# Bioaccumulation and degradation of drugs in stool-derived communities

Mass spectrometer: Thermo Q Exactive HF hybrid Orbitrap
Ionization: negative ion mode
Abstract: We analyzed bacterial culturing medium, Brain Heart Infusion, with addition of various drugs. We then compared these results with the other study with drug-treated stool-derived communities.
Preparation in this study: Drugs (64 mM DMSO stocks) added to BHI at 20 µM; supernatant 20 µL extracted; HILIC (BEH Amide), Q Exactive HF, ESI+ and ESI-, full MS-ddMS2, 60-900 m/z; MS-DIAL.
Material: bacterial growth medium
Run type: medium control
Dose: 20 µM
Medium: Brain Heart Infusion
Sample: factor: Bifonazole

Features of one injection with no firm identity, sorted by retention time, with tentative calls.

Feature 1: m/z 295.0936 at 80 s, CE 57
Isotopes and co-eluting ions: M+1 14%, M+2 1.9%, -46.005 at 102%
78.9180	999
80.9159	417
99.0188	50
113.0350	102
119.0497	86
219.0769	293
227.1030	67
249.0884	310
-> Ion formula probably C13H15N2O6-.

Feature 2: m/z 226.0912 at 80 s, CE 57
165.0659	73
166.0702	140 C5H12NO5- (C2H4O2 lost)
168.0491	60 C4H10NO6- (C3H6O lost)
182.0833	76
182.1006	316 C6H16NO5- (CO2 lost)
208.0790	93
226.0911	999 precursor
-> Ion formula probably C7H16NO7-. This scan alone may not settle the call. (p = 0.68)

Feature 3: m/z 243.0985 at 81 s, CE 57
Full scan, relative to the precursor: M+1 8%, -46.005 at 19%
128.0710	840 C6H10NO2-
156.1027	382 C8H14NO2- (C2HNO3 lost)
199.1086	999 C9H15N2O3- (CO2 lost)
214.0401	126
243.0986	144 precursor
-> Ion formula probably C10H15N2O5-. Likely class: Carboxylic acids and derivatives. (p = 0.74)

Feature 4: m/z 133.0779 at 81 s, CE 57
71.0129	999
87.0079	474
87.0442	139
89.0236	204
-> Unassigned. The spectrum may be mixed.

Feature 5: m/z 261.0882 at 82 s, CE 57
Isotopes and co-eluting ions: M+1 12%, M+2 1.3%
68.9084	21
70.0289	447 C3H4NO-
98.0239	105 C4H4NO2-
124.0270	37
125.0352	53 C5H5N2O2-
126.0429	49
146.0604	498 C9H8NO-
217.0978	357 C12H13N2O2- (CO2 lost)
261.0883	999 precursor
-> Tentatively O=C(O)CC1NC(=O)C(Cc2ccccc2)NC1=O or a related isomer (C13H14N2O4, [M-H]-). Likely class: Carboxylic acids and derivatives. (p = 0.67).
Chance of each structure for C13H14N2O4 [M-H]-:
  O=C(O)CC1NC(=O)C(Cc2ccccc2)NC1=O (0.67)
  6-amino-3-benzyl-1,4-oxazocane-2,5,8-trione, NC1CC(=O)OC(=O)C(Cc2ccccc2)NC1=O (0.05)
  not listed (0.28)

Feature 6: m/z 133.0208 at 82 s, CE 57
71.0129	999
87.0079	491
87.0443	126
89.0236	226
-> No confident match or formula. The spectrum may be mixed.

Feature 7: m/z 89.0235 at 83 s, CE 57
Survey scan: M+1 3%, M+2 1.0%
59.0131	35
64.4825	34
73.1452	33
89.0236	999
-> The ion is C3H5O3-. This scan alone may not settle the call.

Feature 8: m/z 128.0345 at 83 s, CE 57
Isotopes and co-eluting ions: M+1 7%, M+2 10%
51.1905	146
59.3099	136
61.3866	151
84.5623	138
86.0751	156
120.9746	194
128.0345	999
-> Ion formula probably C5H6NO3-. This scan alone may not settle the call.

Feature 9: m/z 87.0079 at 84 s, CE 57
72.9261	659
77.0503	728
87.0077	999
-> The ion is C3H3O3-. Possibly formed in the source.

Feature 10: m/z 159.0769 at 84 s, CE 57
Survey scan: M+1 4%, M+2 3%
115.0200	64
116.0708	999 C5H10NO2- (HNCO lost)
-> Tentatively N-carbamoyl-valine, CC(C)C(NC(N)=O)C(=O)O (C6H12N2O3, [M-H]-). (p = 0.61).
Chance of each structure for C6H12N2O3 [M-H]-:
  N-carbamoyl-valine, CC(C)C(NC(N)=O)C(=O)O (0.61)
  not listed (0.39)

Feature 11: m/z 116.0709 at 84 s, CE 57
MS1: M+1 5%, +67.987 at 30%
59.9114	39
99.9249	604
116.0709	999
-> The ion is C5H10NO2-. This scan alone may not settle the call.

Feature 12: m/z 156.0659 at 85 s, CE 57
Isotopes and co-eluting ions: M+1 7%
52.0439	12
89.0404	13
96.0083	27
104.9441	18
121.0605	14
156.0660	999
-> Ion formula probably C7H10NO3-.

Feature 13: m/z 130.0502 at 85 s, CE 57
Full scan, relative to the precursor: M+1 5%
50.3546	41
69.3287	40
69.7938	51
77.8172	45
88.0395	999 C3H6NO2- (C2H2O lost)
130.0501	116 precursor
-> The ion is C5H8NO3-. This scan alone may not settle the call. (p = 0.98).
Chance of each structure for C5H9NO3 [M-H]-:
  N-acetylalanine, CC(=O)NC(C)C(=O)O (0.27)
  N-Acetyl-beta-alanine, CC(=O)NCCC(=O)O (0.05)
  not listed (0.68)

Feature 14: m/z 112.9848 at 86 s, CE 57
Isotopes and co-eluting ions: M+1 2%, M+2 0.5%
68.9948	999 CF3- (CO2 lost)
-> Likely Trifluoroacetic acid, O=C(O)C(F)(F)F (C2HF3O2, [M-H]-). Likely class: Carboxylic acids and derivatives. This scan alone may not settle the call. (p = 0.77).
Chance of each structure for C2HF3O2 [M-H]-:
  Trifluoroacetic acid, O=C(O)C(F)(F)F (0.77)
  not listed (0.23)

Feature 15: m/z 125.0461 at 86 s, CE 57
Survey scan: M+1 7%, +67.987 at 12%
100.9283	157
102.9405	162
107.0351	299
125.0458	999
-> Likely formula C4H6N4O ([M-H]-, ion C4H5N4O-).

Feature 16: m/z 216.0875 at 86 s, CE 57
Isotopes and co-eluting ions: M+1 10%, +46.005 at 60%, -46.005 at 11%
71.0129	98 C3H3O2-
86.0229	59 C3H4NO2-
88.0394	132 C3H6NO2-
94.0287	86 C5H4NO-
99.9248	541
112.0393	222 C5H6NO2-
115.9198	93
126.0914	60 C7H12NO- (C2H2O4 lost)
130.0503	546 C5H8NO3- (C4H6O2 lost)
153.9733	66
154.0491	64 C7H8NO3- (C2H6O2 lost)
165.8084	66
170.0455	76 C7H8NO4- (C2H6O lost)
171.9826	119
198.0409	64
216.0874	999 precursor
-> Ion formula probably C9H14NO5-. (p = 0.82)

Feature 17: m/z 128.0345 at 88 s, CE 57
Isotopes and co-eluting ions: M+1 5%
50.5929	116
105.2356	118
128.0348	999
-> The ion is C5H6NO3-. This scan alone may not settle the call.

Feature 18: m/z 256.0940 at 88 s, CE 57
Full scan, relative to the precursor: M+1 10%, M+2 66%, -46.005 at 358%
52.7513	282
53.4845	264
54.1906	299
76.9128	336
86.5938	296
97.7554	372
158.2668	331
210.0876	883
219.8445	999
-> Ion formula probably C10H14N3O5-. Much of the strong signal is not assigned to this ion.

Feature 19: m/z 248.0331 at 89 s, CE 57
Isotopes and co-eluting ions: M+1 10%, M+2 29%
72.9920	440 C2HO3-
104.9327	160
126.0549	361 C6H8NO2-
152.0344	441 C7H6NO3- (C2H5ClO2 lost)
212.0558	999 C9H10NO5- (HCl lost)
214.0356	230
229.8711	176
-> Ion formula probably C9H11ClNO5-. This scan alone may not settle the call. (p = 0.73)

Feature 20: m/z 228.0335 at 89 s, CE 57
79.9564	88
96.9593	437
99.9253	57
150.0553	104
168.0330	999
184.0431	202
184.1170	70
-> The ion is C9H10NO4S-. This scan alone may not settle the call. The spectrum may be mixed.

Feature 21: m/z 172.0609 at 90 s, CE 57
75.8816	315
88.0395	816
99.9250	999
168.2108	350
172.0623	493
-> The ion is C7H10NO4-. This scan alone may not settle the call. Much of the strong signal is not assigned to this ion.

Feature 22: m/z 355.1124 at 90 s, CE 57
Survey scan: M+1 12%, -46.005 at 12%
68.9947	962 CF3-
76.3373	259
93.6000	278
112.9849	999 C2F3O2-
127.5004	225
254.7595	255
270.5176	251
-> The ion is C13H18F3N2O6-. Likely class: Carboxylic acids and derivatives. Another ion of the same compound would help confirm this. (p = 0.98)
